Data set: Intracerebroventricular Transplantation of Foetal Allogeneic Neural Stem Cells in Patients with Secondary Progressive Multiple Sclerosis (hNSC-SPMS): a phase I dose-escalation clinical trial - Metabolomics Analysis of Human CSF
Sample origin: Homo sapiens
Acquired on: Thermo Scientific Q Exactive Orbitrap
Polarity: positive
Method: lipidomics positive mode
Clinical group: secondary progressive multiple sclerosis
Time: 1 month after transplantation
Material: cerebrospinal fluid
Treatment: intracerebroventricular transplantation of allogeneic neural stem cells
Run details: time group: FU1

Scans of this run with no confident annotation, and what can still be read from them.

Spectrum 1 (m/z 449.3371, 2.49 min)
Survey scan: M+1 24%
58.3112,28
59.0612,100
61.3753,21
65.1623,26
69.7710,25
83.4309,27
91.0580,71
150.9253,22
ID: Ion formula probably C26H45N2O4+. This scan alone may not settle the call. Much of the strong signal is not assigned to this ion.

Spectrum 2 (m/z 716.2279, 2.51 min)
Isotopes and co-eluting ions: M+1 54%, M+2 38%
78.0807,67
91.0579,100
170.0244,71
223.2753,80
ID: Reads as siloxane background ion. This scan alone may not settle the call.

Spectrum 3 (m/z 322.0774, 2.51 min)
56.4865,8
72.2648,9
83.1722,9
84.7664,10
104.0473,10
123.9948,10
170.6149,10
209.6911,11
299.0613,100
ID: Reads as siloxane background ion. This scan alone may not settle the call.

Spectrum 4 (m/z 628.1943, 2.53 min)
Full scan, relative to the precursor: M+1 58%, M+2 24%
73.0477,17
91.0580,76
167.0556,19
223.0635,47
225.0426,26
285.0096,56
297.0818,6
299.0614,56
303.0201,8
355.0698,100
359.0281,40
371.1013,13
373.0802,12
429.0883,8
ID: Reads as siloxane background ion.

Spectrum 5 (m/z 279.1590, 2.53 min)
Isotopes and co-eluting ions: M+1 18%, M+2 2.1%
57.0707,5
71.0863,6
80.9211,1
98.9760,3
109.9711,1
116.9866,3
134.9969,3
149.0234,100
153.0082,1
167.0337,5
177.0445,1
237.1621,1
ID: Tentatively MEHP, CCCCC(CC)COC(=O)c1ccccc1C(=O)O (C16H22O4, [M+H]+).
Peak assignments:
167.0337 C8H7O4+
149.0234 C8H5O3+
71.0863 C5H11+
57.0707 C4H9+
Ranked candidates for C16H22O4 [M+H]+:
MEHP, CCCCC(CC)COC(=O)c1ccccc1C(=O)O: 55%
Dibutyl phthalate, CCCCOC(=O)c1ccccc1C(=O)OCCCC: 8%
Octyl hydrogen phthalate, CCCCCCCCOC(=O)c1ccccc1C(=O)O: 6%
Diisobutyl phthalate, CC(C)COC(=O)c1ccccc1C(=O)OCC(C)C: 4%
something else: 27%

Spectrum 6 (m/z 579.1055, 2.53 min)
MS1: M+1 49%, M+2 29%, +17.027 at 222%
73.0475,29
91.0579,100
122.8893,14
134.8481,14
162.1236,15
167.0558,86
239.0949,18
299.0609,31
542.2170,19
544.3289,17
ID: Reads as siloxane background ion.

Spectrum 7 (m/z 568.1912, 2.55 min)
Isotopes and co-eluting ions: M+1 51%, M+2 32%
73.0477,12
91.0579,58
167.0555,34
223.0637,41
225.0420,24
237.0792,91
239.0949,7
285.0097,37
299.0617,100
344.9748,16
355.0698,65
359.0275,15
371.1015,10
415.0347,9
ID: Reads as siloxane background ion.

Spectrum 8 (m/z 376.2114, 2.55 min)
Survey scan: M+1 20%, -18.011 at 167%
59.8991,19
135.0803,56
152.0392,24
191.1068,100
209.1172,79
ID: Likely Bisphenol A (2,3-dihydroxypropyl) glycidyl ether, CC(C)(c1ccc(OCC(O)CO)cc1)c1ccc(OCC2CO2)cc1 (C21H26O5, [M+NH4]+).
Peak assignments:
209.1172 C12H17O3+ (piece *C(C)(C)c1ccc(OCC(O)CO)cc1)
191.1068 C12H15O2+ (piece *C(C)(C)c1ccc(OCC2CO2)cc1)
135.0803 C9H11O+
Ranked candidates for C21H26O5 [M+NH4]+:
Bisphenol A (2,3-dihydroxypropyl) glycidyl ether, CC(C)(c1ccc(OCC(O)CO)cc1)c1ccc(OCC2CO2)cc1: 71%
COC(O)COc1ccc(C(C)(C)c2ccc(OCC3CO3)cc2)cc1: 11%
something else: 18%

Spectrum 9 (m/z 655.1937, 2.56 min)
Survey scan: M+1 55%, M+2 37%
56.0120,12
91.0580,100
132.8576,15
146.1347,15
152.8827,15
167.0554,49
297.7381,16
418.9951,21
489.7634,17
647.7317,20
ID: Reads as siloxane background ion.

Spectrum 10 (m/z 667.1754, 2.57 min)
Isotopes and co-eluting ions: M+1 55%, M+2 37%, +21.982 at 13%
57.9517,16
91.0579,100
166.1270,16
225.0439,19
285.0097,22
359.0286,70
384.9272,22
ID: Reads as siloxane background ion. This scan alone may not settle the call.

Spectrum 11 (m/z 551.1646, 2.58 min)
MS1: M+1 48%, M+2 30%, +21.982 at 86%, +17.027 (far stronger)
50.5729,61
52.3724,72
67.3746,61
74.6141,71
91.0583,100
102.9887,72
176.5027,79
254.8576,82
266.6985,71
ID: Reads as siloxane background ion. This scan alone may not settle the call.

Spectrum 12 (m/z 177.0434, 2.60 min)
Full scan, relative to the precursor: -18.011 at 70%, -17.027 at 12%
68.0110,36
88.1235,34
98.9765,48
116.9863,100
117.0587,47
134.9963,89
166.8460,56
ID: Likely calcium adduct ion: CaC5H13O4+.

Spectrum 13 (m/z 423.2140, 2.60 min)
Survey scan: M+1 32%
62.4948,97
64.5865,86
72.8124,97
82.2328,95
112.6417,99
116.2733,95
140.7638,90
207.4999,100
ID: Ion formula probably C24H32NaO5+. Another ion of the same compound would help confirm this. Much of the strong signal is not assigned to this ion.

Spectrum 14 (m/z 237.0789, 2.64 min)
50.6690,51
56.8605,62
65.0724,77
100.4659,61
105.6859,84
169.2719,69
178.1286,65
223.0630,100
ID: Ion formula probably C12H14ClN2O+. Much of the strong signal is not assigned to this ion. The spectrum may be mixed.

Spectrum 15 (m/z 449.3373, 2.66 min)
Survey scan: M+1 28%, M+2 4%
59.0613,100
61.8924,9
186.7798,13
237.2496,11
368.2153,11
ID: Ion formula probably C26H45N2O4+.
Peak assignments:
59.0613 C2H7N2+

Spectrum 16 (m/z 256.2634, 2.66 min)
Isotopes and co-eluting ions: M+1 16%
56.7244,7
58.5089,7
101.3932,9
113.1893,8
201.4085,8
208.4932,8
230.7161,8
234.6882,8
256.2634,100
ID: Composition C16H34NO+; not identified further. This scan alone may not settle the call.

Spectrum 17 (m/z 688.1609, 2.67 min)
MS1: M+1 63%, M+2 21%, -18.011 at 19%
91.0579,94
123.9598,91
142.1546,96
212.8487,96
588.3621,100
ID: Reads as siloxane background ion. This scan alone may not settle the call.

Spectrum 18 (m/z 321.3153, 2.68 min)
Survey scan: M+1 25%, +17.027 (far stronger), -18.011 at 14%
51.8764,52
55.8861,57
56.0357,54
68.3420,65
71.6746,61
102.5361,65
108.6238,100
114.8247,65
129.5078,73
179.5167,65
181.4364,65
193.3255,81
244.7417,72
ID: Ion formula probably C22H41O+. This scan alone may not settle the call. Much of the strong signal is not assigned to this ion.

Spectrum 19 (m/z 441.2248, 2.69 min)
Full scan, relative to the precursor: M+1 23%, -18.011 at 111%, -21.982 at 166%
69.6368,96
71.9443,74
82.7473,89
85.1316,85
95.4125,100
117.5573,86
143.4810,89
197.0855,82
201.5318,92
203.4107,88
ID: Ion formula probably C24H34NaO6+. Another ion of the same compound would help confirm this. Much of the strong signal is not assigned to this ion.

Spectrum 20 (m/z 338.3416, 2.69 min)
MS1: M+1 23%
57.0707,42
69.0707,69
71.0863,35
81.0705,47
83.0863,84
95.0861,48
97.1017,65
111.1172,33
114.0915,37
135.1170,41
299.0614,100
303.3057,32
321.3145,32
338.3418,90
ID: Composition C22H44NO+; not identified further.
Peak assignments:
338.3418 C22H44NO+ precursor
303.3057 C22H39+ (H2O + NH3 lost)
135.1170 C10H15+
114.0915 C6H12NO+
111.1172 C8H15+
97.1017 C7H13+
95.0861 C7H11+
83.0863 C6H11+
81.0705 C6H9+
71.0863 C5H11+
69.0707 C5H9+
57.0707 C4H9+

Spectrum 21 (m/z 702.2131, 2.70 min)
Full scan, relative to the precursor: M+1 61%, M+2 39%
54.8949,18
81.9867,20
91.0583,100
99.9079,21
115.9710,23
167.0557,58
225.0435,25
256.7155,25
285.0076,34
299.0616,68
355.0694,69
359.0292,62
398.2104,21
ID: Reads as siloxane background ion.

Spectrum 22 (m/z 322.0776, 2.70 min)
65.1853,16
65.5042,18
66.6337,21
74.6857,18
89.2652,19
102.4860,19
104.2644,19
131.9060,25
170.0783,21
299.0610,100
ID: Reads as siloxane background ion. This scan alone may not settle the call.

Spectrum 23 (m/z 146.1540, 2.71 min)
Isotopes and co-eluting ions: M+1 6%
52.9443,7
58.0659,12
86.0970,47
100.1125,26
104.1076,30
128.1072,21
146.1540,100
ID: Likely formula C8H19NO ([M+H]+, ion C8H20NO+). Class: Organonitrogen compounds.
Peak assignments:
146.1540 C8H20NO+ precursor
104.1076 C5H14NO+ (C3H6 lost)
100.1125 C6H14N+ (C2H6O lost)
86.0970 C5H12N+ (C3H8O lost)
58.0659 C3H8N+ (C5H12O lost)
Ranked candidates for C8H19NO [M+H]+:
N-ethyl-N-propylpropan-1-amine oxide, CCC[N+]([O-])(CC)CCC: 31%
CCCC[N+](C)([O-])CCC (in silico): 6%
something else: 63%

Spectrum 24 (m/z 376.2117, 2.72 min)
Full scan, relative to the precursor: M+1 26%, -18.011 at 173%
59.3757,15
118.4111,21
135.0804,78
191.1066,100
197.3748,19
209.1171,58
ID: Likely Bisphenol A (2,3-dihydroxypropyl) glycidyl ether, CC(C)(c1ccc(OCC(O)CO)cc1)c1ccc(OCC2CO2)cc1 (C21H26O5, [M+NH4]+).
Peak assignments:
209.1171 C12H17O3+ (piece *C(C)(C)c1ccc(OCC(O)CO)cc1)
191.1066 C12H15O2+ (piece *C(C)(C)c1ccc(OCC2CO2)cc1)
135.0804 C9H11O+
Ranked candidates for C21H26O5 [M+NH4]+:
Bisphenol A (2,3-dihydroxypropyl) glycidyl ether, CC(C)(c1ccc(OCC(O)CO)cc1)c1ccc(OCC2CO2)cc1: 88%
something else: 12%

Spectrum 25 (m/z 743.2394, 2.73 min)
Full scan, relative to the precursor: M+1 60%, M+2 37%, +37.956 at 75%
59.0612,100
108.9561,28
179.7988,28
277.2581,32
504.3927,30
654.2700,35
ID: Ion formula probably C33H43O19+. This scan alone may not settle the call. Much of the strong signal is not assigned to this ion.

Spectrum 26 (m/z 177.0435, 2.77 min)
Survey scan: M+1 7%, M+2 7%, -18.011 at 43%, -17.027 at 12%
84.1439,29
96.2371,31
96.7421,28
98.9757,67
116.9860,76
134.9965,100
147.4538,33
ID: Likely calcium adduct ion: CaC5H13O4+.

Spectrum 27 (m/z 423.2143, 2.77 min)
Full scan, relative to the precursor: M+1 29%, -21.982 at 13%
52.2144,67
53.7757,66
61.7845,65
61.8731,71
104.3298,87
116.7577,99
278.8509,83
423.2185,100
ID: Composition C24H32NaO5+; not identified further. Another ion of the same compound would help confirm this. Much of the strong signal is not assigned to this ion.

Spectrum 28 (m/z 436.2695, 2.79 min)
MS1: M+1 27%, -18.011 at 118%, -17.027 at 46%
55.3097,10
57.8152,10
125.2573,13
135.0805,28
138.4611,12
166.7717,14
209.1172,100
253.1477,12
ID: Ion formula probably C24H38NO6+.
Peak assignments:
209.1172 C12H17O3+
135.0805 C9H11O+

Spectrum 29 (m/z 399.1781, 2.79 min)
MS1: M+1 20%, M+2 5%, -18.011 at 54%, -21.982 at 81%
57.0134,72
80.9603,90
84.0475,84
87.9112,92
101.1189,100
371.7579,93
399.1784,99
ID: Composition C21H28NaO6+; not identified further. Another ion of the same compound would help confirm this. Much of the strong signal is not assigned to this ion.
